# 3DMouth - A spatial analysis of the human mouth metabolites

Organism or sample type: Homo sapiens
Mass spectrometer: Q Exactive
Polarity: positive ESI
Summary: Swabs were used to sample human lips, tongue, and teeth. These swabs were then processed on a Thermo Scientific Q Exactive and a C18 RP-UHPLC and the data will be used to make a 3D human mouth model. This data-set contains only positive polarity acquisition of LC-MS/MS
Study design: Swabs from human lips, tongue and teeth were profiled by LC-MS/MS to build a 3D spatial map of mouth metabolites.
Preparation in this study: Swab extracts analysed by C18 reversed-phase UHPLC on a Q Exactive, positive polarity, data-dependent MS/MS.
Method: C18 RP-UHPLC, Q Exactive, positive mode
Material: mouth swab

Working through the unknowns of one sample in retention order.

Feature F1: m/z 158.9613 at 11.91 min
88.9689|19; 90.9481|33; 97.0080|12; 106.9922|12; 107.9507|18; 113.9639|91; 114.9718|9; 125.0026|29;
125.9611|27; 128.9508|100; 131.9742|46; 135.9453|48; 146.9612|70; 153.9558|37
Likely inorganic or metal-containing ion.

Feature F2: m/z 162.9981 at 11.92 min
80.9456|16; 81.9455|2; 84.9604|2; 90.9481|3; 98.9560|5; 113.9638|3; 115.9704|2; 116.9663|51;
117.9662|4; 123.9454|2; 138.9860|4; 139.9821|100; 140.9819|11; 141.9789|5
Likely inorganic or metal-containing ion.

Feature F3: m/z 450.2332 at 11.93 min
83.0506|4; 111.0444|11 = C6H7O2+; 127.0763|3; 155.0702|100; 156.0736|11; 173.0809|22 = C8H13O4+; 217.1067|16 = C10H17O5+; 345.1590|3;
389.1814|10 = C18H29O9+; 390.1893|3; 433.1508|3; 433.2066|81 = C20H33O10+; 434.2102|23; 435.2200|4
Likely 1,4,7,14,17,20-hexaoxacyclohexacosane-8,13,21,26-tetrone, O=C1CCCCC(=O)OCCOCCOC(=O)CCCCC(=O)OCCOCCO1 (C20H32O10, [M+NH4]+).
Possible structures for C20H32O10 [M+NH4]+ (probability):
  1,4,7,14,17,20-hexaoxacyclohexacosane-8,13,21,26-tetrone, O=C1CCCCC(=O)OCCOCCOC(=O)CCCCC(=O)OCCOCCO1, p=74%
  something else, p=26%

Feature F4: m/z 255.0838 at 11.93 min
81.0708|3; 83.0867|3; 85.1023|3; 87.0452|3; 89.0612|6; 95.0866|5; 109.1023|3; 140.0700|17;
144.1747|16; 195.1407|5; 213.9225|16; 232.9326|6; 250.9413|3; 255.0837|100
Likely inorganic or metal-containing ion. A better scan would help confirm this.

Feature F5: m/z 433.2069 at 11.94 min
83.0497|7 = C5H7O+; 111.0443|14 = C6H7O2+; 127.0754|5 = C7H11O2+; 129.0546|4 = C6H9O3+; 155.0702|100; 156.0735|11; 173.0808|21 = C8H13O4+; 174.0837|2;
217.1069|16 = C10H17O5+; 261.1328|2; 345.1548|2; 389.1802|9 = C18H29O9+; 390.1841|2; 433.2065|36 = C20H33O10+ (precursor)
Tentatively 1,4,7,14,17,20-hexaoxacyclohexacosane-8,13,21,26-tetrone, O=C1CCCCC(=O)OCCOCCOC(=O)CCCCC(=O)OCCOCCO1 (C20H32O10, [M+H]+).
Possible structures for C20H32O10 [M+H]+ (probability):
  1,4,7,14,17,20-hexaoxacyclohexacosane-8,13,21,26-tetrone, O=C1CCCCC(=O)OCCOCCOC(=O)CCCCC(=O)OCCOCCO1, p=67%
  something else, p=33%

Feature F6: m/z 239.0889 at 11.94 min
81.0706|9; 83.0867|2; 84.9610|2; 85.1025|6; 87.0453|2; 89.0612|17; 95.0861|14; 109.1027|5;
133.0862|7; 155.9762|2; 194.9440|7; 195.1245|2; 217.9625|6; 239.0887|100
Ion formula probably C10H16NaO5+.

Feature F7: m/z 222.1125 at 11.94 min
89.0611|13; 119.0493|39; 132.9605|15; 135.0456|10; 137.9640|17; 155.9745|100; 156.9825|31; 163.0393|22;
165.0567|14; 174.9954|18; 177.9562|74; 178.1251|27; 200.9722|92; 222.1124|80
Ion formula C12H16NO3+; adduct and structure open. A better scan would help confirm this. Much of the strong signal is not assigned to this ion.

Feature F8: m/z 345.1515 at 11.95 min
85.9110|3; 89.0610|3; 111.0450|4 = C6H7O2+; 155.0702|33; 217.1088|5; 294.8741|5; 345.1517|100 = C14H26NaO8+ (precursor)
Tentatively bis[2-(2-hydroxyethoxy)ethyl] hexanedioate, O=C(CCCCC(=O)OCCOCCO)OCCOCCO (C14H26O8, [M+Na]+). This ion alone may not settle the call.

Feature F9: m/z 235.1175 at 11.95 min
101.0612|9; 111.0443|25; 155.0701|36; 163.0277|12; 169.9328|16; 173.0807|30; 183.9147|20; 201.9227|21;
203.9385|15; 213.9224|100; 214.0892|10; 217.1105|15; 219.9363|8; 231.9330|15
Ion C10H19O6+, likely [M+H]+ of C10H18O6; structure open. Much of the strong signal is not assigned to this ion.

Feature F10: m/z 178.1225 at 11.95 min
88.0230|3; 91.0547|14 = C7H7+; 119.0494|48 = C8H7O+; 120.0542|4; 121.0664|2; 132.1031|1; 132.9604|3; 137.9652|1;
154.9435|2; 155.9746|8; 156.9774|2; 172.9548|4; 174.9849|12; 178.1226|100 = C11H16NO+ (precursor)
Ion formula probably C11H16NO+. A better scan would help confirm this.

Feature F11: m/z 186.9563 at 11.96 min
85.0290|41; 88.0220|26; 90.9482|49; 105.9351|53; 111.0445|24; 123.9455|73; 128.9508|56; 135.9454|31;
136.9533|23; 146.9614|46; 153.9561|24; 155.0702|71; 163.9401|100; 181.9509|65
Likely inorganic or metal-containing ion.

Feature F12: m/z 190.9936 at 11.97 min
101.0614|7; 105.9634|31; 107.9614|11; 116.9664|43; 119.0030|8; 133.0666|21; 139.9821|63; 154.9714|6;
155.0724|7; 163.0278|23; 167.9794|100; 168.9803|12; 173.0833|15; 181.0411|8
Likely inorganic or metal-containing ion.

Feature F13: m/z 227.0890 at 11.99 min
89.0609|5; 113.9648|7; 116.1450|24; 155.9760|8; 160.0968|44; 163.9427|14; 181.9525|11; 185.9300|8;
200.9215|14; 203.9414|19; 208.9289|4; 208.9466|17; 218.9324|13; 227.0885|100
Likely inorganic or metal-containing ion. A better scan would help confirm this.

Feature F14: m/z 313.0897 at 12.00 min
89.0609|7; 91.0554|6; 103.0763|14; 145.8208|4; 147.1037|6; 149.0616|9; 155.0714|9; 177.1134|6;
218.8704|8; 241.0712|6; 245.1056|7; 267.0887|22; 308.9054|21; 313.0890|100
Small ions: 103.0763 C5H11O2+. No formula scored well. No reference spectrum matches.
